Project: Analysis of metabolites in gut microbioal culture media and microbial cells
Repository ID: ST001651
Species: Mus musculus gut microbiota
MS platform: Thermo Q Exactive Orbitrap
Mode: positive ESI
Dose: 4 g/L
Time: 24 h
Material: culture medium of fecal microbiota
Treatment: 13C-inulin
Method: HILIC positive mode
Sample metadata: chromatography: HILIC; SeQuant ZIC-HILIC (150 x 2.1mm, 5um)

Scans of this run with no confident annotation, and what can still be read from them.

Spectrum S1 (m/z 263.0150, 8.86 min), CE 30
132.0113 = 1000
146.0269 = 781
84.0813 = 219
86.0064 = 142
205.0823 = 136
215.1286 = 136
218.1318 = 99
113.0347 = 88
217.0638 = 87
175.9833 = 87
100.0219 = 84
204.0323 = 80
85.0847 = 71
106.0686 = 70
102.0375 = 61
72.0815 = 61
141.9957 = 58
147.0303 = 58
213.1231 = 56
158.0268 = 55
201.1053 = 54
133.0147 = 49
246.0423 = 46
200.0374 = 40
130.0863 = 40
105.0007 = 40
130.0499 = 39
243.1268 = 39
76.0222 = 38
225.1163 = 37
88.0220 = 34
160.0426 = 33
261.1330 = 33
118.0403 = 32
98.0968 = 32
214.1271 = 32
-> Possibly a dimer of the ion at 132.0113. Ranked ion formulas (unconfirmed): C8H11N2O4S2+ (score 0.91, explains 71%). If right, neutral C8H10N2O4S2, [M+H]+. If C8H11N2O4S2+: main product ions: 204.0323 C7H10NO4S+, 200.0374 C8H10NO3S+, 175.9833 C5H6NO2S2+, 158.0268 C6H8NO2S+, 146.0269 C5H8NO2S+, 141.9957 C5H4NO2S+, 132.0113 C4H6NO2S+, 113.0347 C4H5N2O2+, 102.0375 C4H8NS+, 100.0219 C4H6NS+, 86.0064 C3H4NS+, 84.0813 C5H10N+. The spectrum may be mixed.

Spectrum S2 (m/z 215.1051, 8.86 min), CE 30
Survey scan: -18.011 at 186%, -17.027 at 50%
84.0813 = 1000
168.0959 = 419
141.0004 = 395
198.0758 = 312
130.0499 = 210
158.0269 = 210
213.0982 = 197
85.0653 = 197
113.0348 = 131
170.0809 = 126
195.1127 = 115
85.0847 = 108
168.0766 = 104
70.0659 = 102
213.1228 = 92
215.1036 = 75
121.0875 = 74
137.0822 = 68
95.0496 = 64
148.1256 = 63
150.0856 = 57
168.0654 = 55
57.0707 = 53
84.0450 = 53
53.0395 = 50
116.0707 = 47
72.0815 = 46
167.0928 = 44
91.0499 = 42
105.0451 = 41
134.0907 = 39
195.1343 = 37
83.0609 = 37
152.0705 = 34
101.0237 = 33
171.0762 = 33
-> Small ions: 137.0822 C6H9N4+, 95.0496 C6H7O+, 85.0653 C5H9O+, 84.0813 C5H10N+, 84.0450 C4H6NO+, 70.0659 C4H8N+. Possible markers: 84.0813 (lysine or pipecolate immonium).

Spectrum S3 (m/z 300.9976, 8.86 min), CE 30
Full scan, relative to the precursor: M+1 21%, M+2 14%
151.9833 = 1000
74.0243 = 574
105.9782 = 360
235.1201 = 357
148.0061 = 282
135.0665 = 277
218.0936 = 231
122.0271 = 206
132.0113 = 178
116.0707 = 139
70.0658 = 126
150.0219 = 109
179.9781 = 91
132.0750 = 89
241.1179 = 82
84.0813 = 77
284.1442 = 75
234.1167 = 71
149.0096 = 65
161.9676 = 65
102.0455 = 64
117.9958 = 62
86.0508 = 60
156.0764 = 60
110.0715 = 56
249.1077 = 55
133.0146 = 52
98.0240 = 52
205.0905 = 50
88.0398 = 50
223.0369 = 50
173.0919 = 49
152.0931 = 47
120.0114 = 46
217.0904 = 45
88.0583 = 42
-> Small ions: 98.0240 C4H4NO2+, 88.0398 C3H6NO2+, 84.0813 C5H10N+, 74.0243 C2H4NO2+, 70.0658 C4H8N+.

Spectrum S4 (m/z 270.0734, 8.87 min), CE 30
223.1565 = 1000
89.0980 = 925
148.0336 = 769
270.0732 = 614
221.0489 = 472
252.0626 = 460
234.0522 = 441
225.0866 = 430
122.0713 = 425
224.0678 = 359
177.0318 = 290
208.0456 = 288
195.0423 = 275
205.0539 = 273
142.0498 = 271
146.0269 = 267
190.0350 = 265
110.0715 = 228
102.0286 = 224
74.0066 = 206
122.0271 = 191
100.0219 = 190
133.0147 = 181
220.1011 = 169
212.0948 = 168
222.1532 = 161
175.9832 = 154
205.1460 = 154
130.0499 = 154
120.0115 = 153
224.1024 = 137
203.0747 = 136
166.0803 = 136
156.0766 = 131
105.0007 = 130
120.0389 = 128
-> Losses from the precursor: H2O to 252.0626, 2 H2O to 234.0522, CH2O2 to 224.0678. Small ions: 156.0766 C6H10N3O2+, 142.0498 C6H8NO3+, 130.0499 C5H8NO3+, 122.0713 C6H8N3+, 110.0715 C5H8N3+. Possible markers: 110.0715 (histidine immonium). The spectrum may be mixed.

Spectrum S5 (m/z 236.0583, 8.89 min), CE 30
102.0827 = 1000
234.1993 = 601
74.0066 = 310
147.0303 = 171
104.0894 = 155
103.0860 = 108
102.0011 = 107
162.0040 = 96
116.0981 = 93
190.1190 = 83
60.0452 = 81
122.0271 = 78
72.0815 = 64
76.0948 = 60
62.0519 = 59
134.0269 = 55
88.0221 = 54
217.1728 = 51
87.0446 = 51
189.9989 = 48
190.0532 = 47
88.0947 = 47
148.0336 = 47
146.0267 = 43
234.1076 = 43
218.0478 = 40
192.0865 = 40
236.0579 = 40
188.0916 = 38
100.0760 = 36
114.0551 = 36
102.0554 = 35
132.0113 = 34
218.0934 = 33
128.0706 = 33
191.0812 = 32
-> Ion formula probably C8H14NO5S+. This scan alone may not settle the call. Much of the strong signal is not assigned to this ion. The spectrum may be mixed.

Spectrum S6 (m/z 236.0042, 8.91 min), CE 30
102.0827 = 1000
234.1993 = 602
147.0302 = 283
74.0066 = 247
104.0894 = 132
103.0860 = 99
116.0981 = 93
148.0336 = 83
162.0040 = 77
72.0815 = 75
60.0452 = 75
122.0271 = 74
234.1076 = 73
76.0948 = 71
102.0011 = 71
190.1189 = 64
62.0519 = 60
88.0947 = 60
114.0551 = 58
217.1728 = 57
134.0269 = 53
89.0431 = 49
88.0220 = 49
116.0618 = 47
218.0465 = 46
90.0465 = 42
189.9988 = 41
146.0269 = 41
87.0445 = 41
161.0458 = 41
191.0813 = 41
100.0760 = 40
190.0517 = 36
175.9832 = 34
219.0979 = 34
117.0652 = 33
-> No annotation. The spectrum may be mixed.

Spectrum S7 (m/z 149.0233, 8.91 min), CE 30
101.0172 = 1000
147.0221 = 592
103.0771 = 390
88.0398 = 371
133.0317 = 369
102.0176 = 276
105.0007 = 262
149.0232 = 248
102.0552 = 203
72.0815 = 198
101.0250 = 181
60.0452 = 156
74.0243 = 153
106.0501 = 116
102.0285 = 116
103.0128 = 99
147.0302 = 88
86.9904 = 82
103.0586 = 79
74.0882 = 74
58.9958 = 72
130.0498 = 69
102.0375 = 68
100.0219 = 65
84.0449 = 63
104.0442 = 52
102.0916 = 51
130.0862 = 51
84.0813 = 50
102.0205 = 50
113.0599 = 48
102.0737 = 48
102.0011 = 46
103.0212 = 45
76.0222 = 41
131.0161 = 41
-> Ion formula probably C8H5O3+. May be an in-source fragment. Much of the strong signal is not assigned to this ion. The spectrum may be mixed.

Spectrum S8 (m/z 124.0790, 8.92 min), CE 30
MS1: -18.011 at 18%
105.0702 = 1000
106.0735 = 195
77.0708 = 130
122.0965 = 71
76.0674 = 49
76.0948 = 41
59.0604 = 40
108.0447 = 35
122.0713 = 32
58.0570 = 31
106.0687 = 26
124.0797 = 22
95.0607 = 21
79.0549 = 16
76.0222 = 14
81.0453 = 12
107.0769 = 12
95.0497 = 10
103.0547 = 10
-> No confident match or formula.
